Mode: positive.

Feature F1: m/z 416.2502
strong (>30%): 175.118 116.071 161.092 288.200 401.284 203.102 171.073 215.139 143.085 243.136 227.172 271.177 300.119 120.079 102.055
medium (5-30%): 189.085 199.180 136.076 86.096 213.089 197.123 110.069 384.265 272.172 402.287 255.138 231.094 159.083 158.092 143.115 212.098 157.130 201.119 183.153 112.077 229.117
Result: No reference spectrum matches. No formula scored well. By mass alone: 143.085 C11H11+, 136.076 C8H10NO+, 102.055 C4H8NO2+, 86.096 C5H12N+. Commonly read as 136.076 (tyrosine immonium), 86.096 (leucine or isoleucine immonium), though other structures fit. RT = 214 s

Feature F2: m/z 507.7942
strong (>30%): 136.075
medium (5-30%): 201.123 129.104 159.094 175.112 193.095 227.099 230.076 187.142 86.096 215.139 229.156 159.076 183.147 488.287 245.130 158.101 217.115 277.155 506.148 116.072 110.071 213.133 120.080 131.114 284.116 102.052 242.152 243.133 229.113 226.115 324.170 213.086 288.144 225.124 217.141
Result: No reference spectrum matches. No formula scored well. By mass alone: 159.076 C6H11N2O3+, 110.071 C5H8N3+, 86.096 C5H12N+. RT = 215 s

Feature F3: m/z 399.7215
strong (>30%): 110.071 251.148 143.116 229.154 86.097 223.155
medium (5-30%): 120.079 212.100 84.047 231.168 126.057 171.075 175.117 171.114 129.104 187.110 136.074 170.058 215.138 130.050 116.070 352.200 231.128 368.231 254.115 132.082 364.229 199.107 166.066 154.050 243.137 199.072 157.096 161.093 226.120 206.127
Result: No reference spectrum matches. No formula scored well. By mass alone: 171.075 C7H11N2O3+, 154.050 C7H8NO3+, 130.050 C5H8NO3+, 116.070 C5H10NO2+, 110.071 C5H8N3+, 86.097 C5H12N+. Commonly read as 110.071 (histidine immonium), 86.097 (leucine or isoleucine immonium), though other structures fit. RT = 220 s

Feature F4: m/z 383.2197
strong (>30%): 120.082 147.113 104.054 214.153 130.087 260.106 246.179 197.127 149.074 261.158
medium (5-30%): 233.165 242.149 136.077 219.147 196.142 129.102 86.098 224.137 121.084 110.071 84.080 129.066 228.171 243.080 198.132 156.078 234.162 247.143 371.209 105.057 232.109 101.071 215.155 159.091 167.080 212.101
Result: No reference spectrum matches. No formula scored well. By mass alone: 159.091 C10H11N2+, 129.102 C6H13N2O+, 129.066 C5H9N2O2+, 110.071 C5H8N3+, 101.071 C4H9N2O+, 84.080 C5H10N+. Commonly read as 110.071 (histidine immonium), 84.080 (lysine or pipecolate immonium), though other structures fit. RT = 220 s

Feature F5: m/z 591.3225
strong (>30%): 299.157 251.136 281.148 [C14H21N2O4+] 317.168 [C14H25N2O6+] 229.155 [C11H21N2O3+] 309.146 [C18H19N3O2+•] 327.153 [C15H23N2O6+] 279.134 [C14H19N2O4+] 204.085 [C8H14NO5+] 345.168 116.071 [C5H10NO2+] 261.125
medium (5-30%): 201.120 177.055 [C10H9O3+] 215.142 [C15H19O+] 233.128 [C13H17N2O2+] 120.080 173.128 [C8H17N2O2+] 269.147 [C13H21N2O4+] 222.092 217.116 328.160 [C12H26NO9+] 282.154 265.116 86.098 110.067 335.185 [C19H27O5+] 363.173 [C10H27N4O10+] 318.170 187.109 [C11H13N3+•] 183.148 155.119 185.096 [C13H13O+] 392.205 136.075 [C8H10NO+] 243.145 [C10H19N4O3+]
Result: Ion C26H47N4O11+, likely [M+H]+ of C26H46N4O11; structure open. Confidence 0.70. RT = 214 s

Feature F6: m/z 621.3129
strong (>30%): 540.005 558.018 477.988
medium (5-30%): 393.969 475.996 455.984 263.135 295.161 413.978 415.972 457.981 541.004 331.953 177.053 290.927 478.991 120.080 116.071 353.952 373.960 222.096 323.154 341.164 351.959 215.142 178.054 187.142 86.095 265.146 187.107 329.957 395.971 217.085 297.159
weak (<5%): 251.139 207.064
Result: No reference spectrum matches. No formula scored well. By mass alone: 116.071 C5H10NO2+. RT = 222 s

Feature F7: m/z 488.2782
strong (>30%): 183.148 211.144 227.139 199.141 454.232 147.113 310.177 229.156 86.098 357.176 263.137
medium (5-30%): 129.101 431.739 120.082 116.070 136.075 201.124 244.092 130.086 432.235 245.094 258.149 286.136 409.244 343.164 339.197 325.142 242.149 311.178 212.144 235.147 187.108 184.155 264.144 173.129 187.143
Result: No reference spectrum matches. No formula scored well. By mass alone: 130.086 C6H12NO2+, 116.070 C5H10NO2+. RT = 218 s

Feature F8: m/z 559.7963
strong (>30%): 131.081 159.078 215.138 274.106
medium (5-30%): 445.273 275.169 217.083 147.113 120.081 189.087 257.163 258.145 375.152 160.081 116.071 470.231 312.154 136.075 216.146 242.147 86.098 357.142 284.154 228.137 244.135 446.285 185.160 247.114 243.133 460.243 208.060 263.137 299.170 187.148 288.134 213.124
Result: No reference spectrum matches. No formula scored well. By mass alone: 116.071 C5H10NO2+. RT = 228 s

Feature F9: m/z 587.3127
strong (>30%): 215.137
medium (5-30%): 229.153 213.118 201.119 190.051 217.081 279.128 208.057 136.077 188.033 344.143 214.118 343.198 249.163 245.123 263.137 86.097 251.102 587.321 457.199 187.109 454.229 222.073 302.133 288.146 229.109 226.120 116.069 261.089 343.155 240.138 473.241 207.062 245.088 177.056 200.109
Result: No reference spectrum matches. No formula scored well. By mass alone: 116.069 C5H10NO2+, 86.097 C5H12N+. RT = 222 s

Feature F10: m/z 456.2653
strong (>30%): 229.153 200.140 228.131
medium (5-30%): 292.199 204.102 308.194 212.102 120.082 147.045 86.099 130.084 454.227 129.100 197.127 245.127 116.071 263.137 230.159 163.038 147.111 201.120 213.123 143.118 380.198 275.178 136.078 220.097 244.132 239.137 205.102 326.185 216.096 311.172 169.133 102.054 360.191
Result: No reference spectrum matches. No formula scored well. By mass alone: 143.118 C7H15N2O+, 116.071 C5H10NO2+, 102.054 C4H8NO2+. RT = 217 s

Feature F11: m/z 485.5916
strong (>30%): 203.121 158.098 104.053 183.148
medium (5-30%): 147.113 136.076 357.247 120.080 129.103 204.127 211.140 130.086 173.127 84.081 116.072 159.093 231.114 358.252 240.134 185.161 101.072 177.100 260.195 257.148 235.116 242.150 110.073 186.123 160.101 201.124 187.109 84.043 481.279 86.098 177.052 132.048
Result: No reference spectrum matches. No formula scored well. By mass alone: 136.076 C8H10NO+, 84.081 C5H10N+. Commonly read as 136.076 (tyrosine immonium), 84.081 (lysine or pipecolate immonium), though other structures fit. RT = 227 s

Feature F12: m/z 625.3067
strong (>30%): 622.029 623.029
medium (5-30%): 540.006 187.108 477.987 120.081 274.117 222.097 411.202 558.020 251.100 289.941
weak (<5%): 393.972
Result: Ion C29H45N4O11+, likely [M+H]+ of C29H44N4O11; structure open. Some main peaks are unassigned, so the spectrum may be mixed. RT = 223 s

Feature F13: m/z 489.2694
strong (>30%): 199.143 [C10H19N2O2+] 136.075 [C8H10NO+] 120.082 183.149 [C10H19N2O+] 86.098 173.129 116.072
medium (5-30%): 171.147 200.148 215.140 [C10H19N2O3+] 159.092 [C10H11N2+] 244.090 147.110 130.086 [C6H12NO2+] 101.074 181.135 197.127 226.081 [C9H12N3O4+] 211.149 [C16H19+] 263.136 175.117 187.145 [C9H19N2O2+] 230.149 [C10H20N3O3+] 157.096 [C7H13N2O2+] 201.123 [C9H17N2O3+] 357.176 [C15H25N4O6+] 110.072 [C5H8N3+] 183.119 102.060 242.152 217.087 [C16H11N+•] 454.221 227.135 [C6H19N4O5+] 310.179 [C20H24NO2+] 229.112 264.136
Result: Ion formula probably C25H37N4O6+. Confidence 0.78. RT = 218 s.
Ranked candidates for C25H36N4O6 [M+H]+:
- CC(C)CC(N)C(=O)N1CCCC1C(=O)NC(Cc1ccc(O)cc1)C(=O)N1CCCC1C(=O)O 0.10
- none of these 0.90

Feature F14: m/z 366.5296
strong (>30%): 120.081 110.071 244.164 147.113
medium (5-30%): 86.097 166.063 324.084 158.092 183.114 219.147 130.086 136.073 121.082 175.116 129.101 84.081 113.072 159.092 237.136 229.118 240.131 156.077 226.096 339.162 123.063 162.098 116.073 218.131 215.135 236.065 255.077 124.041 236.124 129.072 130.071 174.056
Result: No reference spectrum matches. No formula scored well. By mass alone: 159.092 C10H11N2+, 158.092 C6H12N3O2+, 130.086 C6H12NO2+, 86.097 C5H12N+, 84.081 C5H10N+. Commonly read as 159.092 (tryptophan immonium), 86.097 (leucine or isoleucine immonium), 84.081 (lysine or pipecolate immonium), though other structures fit. RT = 216 s

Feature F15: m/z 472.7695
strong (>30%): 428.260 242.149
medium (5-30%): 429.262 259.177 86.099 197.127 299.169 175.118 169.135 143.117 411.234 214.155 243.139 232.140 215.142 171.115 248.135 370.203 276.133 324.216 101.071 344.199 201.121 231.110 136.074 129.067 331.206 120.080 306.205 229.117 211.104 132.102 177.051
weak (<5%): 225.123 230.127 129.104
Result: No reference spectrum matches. No formula scored well. By mass alone: 132.102 C6H14NO2+, 101.071 C4H9N2O+. RT = 224 s

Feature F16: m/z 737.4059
strong (>30%): 342.201 [C16H28N3O5+] 213.161 185.163 293.115 243.134 249.159 [C14H21N2O2+] 177.055 [C10H9O3+]
medium (5-30%): 213.122 [C10H17N2O3+] 505.270 [C21H39N5O9+•] 407.201 277.155 [C15H21N2O3+] 343.206 229.157 [C14H19N3+•] 406.199 278.159 207.065 233.151 [C11H17N6+] 215.139 [C10H19N2O3+] 337.158 387.194 265.119 187.141 245.128 [C14H17N2O2+] 344.150 229.116 230.115 329.175 326.198 [C18H24N5O+] 230.154 [C15H20NO+] 590.359 208.059 102.057 284.131 136.075 [C8H10NO+] 231.090 [C16H11N2+] 201.120
Result: Ion formula probably C35H57N6O11+. Confidence 0.52. RT = 226 s.
Ranked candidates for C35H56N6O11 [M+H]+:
- CCC(C)C(NC(=O)C(CO)NC(=O)C(Cc1ccc(O)cc1)NC(=O)C(CCC(=O)O)NC(=O)C(CC(C)C)NC(=O)C(N)CC(C)C)C(=O)O 0.08
- CCC(C)C(N)C(=O)NC(C(=O)NC(CO)C(=O)NC(Cc1ccc(O)cc1)C(=O)NC(CCC(=O)O)C(=O)NC(CC(C)C)C(=O)O)C(C)CC 0.06
- none of these 0.86

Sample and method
Organism or sample type: Mus musculus
Acquired on: maXis
Study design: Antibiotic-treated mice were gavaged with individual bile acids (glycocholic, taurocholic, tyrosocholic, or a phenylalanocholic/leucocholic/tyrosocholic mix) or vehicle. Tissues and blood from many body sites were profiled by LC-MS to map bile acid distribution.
Health: healthy
Method: C18 reverse phase, ESI positive, maXis Impact HD
Extract: methanol-water (7:3)
Background: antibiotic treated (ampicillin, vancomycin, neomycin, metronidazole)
Treatment: gavage of Tyrosocholic acid
Material: caecum
Project: Antibiotic Mice All Tissue
